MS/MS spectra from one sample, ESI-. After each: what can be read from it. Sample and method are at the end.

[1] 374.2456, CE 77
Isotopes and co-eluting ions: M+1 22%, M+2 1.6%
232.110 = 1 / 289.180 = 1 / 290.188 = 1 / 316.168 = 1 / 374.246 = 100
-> Tentatively CC(C)(C)C(=O)Nc1cc(NC(=O)C(C)(C)C)cc(NC(=O)C(C)(C)C)c1 (C21H33N3O3, [M-H]-). Class: Benzene and substituted derivatives. Elutes at 0.8 min.
Possible structures for C21H33N3O3 [M-H]- (probability): CC(C)(C)C(=O)Nc1cc(NC(=O)C(C)(C)C)cc(NC(=O)C(C)(C)C)c1: 55% | not listed: 45%
Peak formulas, by exact mass: 374.246: C21H32N3O3- precursor | 316.168: C17H22N3O3- loss of C4H10 | 290.188: C16H24N3O2- loss of C5H8O | 232.110: C12H14N3O2- loss of C9H18O

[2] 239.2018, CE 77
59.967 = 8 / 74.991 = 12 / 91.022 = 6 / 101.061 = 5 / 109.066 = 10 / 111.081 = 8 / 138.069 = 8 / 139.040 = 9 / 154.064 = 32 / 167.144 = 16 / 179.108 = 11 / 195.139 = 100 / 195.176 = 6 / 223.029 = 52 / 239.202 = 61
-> Unknown. The spectrum may be mixed. Elutes at 0.9 min.

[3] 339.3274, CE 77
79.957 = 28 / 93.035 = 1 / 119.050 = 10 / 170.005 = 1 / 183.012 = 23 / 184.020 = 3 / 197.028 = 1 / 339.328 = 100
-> Ion formula probably C22H43O2-. The spectrum may be mixed. Elutes at 0.9 min.

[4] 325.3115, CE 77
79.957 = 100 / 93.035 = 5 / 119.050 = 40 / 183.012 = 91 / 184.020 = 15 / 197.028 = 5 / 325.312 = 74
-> Ion formula probably C21H41O2-. The spectrum may be mixed. Elutes at 0.8 min.

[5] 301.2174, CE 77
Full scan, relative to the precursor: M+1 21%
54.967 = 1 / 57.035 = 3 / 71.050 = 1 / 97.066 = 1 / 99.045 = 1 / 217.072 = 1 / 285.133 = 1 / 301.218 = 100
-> Tentatively (5xi,9xi,13alpha)-Pimara-7,15-dien-18-oic acid, C=CC1(C)CCC2C(=CCC3C(C)(C(=O)O)CCCC23C)C1 (C20H30O2, [M-H]-). Class: Prenol lipids. Elutes at 0.8 min.
Possible structures for C20H30O2 [M-H]- (probability): (5xi,9xi,13alpha)-Pimara-7,15-dien-18-oic acid, C=CC1(C)CCC2C(=CCC3C(C)(C(=O)O)CCCC23C)C1: 61% | not listed: 39%
Peak formulas, by exact mass: 301.218: C20H29O2- precursor | 99.045: C5H7O2- | 97.066: C6H9O- | 71.050: C4H7O- | 57.035: C3H5O-

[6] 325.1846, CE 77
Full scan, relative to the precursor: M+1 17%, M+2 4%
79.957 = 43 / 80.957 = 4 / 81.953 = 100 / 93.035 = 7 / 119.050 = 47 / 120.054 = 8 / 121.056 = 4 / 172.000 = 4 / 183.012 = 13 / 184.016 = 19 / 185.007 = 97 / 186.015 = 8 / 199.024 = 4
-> C18H29O3S-; most likely C18H30O3S as [M-H]-. No structure assigned. Some main peaks are unassigned, so the spectrum may be mixed. Elutes at 0.8 min.

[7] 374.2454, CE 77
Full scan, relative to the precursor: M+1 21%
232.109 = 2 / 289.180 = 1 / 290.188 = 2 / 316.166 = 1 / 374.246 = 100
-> Tentatively CC(C)(C)C(=O)Nc1cc(NC(=O)C(C)(C)C)cc(NC(=O)C(C)(C)C)c1 (C21H33N3O3, [M-H]-). Elutes at 0.8 min.
Possible structures for C21H33N3O3 [M-H]- (probability): CC(C)(C)C(=O)Nc1cc(NC(=O)C(C)(C)C)cc(NC(=O)C(C)(C)C)c1: 55% | not listed: 45%
Peak formulas, by exact mass: 374.246: C21H32N3O3- precursor | 316.166: C17H22N3O3- loss of C4H10 | 290.188: C16H24N3O2- loss of C5H8O | 289.180: C16H23N3O2-• | 232.109: C12H14N3O2- loss of C9H18O

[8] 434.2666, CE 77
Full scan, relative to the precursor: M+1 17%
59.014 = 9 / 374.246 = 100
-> Ion formula probably C23H36N3O5-. Elutes at 0.8 min.
Peak formulas, by exact mass: 374.246: C21H32N3O3- loss of C2H4O2 | 59.014: C2H3O2-

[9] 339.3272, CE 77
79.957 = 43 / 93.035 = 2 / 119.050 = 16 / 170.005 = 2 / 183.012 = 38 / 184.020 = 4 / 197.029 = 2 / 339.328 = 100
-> Ion formula probably C22H43O2-. The spectrum may be mixed. Elutes at 0.8 min.

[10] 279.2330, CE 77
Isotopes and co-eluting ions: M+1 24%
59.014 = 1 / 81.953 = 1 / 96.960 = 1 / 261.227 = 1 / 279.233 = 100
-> C18H31O2-; most likely C18H32O2 as [M-H]-. No structure assigned. Elutes at 0.8 min.

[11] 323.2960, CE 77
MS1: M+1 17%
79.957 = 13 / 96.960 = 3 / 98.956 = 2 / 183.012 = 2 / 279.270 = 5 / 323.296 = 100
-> Ion formula probably C21H39O2-. Elutes at 0.8 min.

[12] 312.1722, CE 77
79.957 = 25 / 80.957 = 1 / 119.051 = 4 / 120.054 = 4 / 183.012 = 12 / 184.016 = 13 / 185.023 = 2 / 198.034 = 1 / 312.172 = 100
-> C17H27O3S-; most likely C17H28O3S as [M-H]-. No structure assigned. The selected precursor is its M+1 isotope peak. Elutes at 0.8 min.

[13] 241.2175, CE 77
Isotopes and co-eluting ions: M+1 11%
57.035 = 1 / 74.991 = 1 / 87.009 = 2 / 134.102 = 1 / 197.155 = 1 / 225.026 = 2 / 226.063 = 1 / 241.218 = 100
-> Ion formula probably C15H29O2-. A better scan would help confirm this. Elutes at 0.8 min.

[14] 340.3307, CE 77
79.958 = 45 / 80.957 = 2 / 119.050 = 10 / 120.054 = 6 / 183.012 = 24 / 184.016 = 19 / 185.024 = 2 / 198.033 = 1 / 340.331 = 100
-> Composition C22H43O2-; not identified further. The selected precursor is its M+1 isotope peak. The spectrum may be mixed. Elutes at 0.8 min.

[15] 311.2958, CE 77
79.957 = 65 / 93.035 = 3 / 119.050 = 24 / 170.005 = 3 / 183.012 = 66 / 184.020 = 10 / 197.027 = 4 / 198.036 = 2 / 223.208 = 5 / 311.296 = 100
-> C20H39O2-; most likely C20H40O2 as [M-H]-. No structure assigned. The spectrum may be mixed. Elutes at 0.8 min.

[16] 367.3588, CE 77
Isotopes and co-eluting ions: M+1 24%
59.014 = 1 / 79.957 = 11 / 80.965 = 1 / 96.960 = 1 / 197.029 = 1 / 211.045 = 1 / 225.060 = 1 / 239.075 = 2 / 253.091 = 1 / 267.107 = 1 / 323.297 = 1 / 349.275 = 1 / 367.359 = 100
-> Ion formula probably C24H47O2-. Elutes at 0.8 min.

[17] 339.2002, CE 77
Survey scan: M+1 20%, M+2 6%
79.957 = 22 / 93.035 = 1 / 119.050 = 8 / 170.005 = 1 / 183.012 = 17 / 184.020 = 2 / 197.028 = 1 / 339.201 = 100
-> Reads as calcium adduct ion (CaC13H35N2O3S-). Elutes at 0.8 min.

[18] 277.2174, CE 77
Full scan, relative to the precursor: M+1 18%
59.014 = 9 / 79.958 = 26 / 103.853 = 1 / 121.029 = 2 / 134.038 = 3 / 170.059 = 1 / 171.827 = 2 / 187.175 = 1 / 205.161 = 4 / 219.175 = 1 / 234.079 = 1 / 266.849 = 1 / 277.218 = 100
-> C18H29O2-; most likely C18H30O2 as [M-H]-. No structure assigned. Elutes at 0.8 min.

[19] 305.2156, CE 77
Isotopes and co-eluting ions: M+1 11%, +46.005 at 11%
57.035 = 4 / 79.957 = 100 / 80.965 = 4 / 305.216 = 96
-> Likely 1-Hexadecanesulfonic acid, CCCCCCCCCCCCCCCCS(=O)(=O)O or a close isomer (C16H34O3S, [M-H]-). Class: Organic sulfonic acids and derivatives. Elutes at 0.8 min.
Possible structures for C16H34O3S [M-H]- (probability): 1-Hexadecanesulfonic acid, CCCCCCCCCCCCCCCCS(=O)(=O)O: 80% | not listed: 20%
Peak formulas, by exact mass: 305.216: C16H33O3S- precursor | 80.965: HO3S- | 57.035: C3H5O-

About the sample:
Organism or sample type: Escherichia coli
Mass spectrometer: Thermo Orbitrap Exploris 240
Material: bacterial cell pellet
Dose: 4x MIC
Strain: clinical isolate
Time: 0 h
Study: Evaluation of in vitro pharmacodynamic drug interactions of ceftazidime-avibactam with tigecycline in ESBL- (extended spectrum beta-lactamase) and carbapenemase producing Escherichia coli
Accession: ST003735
